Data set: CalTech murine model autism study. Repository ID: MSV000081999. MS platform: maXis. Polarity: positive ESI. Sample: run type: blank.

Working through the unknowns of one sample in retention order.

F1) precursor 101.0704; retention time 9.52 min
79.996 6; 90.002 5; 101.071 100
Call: Tentative composition C4H9N2O+. This scan alone may not settle the call.

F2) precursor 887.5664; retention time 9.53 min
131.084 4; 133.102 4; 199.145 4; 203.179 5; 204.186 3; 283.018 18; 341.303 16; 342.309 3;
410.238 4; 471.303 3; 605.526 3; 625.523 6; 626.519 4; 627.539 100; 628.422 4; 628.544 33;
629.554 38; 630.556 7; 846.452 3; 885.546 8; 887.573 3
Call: Tentative composition C47H84O13P+.

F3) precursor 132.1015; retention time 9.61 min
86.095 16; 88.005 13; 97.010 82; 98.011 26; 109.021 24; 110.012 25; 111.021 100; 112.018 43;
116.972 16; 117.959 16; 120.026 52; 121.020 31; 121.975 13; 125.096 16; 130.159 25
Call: Ion formula C6H14NO2+; adduct and structure open. Some main peaks are unassigned, so the spectrum may be mixed.
